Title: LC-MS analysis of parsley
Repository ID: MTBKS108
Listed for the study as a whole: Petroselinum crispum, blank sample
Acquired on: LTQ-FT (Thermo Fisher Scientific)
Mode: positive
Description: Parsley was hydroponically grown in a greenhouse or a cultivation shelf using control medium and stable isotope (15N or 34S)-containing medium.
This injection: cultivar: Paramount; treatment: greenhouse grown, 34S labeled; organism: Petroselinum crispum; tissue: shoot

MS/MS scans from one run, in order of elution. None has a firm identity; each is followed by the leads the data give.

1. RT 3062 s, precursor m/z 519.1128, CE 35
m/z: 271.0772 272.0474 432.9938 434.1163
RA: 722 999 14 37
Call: Likely O=C(O)CC(=O)OCC1OC(Oc2cc(O)c3c(=O)cc(-c4ccc(O)cc4)oc3c2)C(O)C(O)C1O or a close isomer (C24H22O13, [M+H]+). A better scan would help confirm this.

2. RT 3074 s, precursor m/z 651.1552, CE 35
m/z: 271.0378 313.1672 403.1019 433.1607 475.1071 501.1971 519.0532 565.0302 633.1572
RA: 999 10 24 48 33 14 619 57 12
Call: Composition C29H31O17+; not identified further. A better scan would help confirm this.

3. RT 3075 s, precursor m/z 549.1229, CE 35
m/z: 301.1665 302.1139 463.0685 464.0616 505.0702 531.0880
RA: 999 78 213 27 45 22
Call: Composition C25H25O14+; not identified further. A better scan would help confirm this.

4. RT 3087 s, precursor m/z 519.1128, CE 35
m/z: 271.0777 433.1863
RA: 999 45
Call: Composition C24H23O13+; not identified further. A better scan would help confirm this.

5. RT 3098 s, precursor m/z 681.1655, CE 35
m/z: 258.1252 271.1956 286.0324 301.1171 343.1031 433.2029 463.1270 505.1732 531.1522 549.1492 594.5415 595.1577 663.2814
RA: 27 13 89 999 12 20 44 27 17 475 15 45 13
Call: Composition C30H33O18+; not identified further. A better scan would help confirm this. Some main peaks are unassigned, so the spectrum may be mixed.

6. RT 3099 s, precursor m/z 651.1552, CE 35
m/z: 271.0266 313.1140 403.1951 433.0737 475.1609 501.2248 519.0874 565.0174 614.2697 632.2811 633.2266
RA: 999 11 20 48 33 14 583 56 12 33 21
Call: Composition C29H31O17+; not identified further. A better scan would help confirm this. Some main peaks are unassigned, so the spectrum may be mixed.

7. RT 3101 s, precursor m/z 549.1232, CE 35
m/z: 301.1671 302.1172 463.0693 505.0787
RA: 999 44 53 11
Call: Composition C25H25O14+; not identified further. A better scan would help confirm this.

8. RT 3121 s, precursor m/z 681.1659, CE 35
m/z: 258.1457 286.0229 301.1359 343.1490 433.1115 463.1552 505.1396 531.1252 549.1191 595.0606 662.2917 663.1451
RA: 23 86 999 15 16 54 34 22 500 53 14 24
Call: Composition C30H33O18+; not identified further. A better scan would help confirm this. Some main peaks are unassigned, so the spectrum may be mixed.
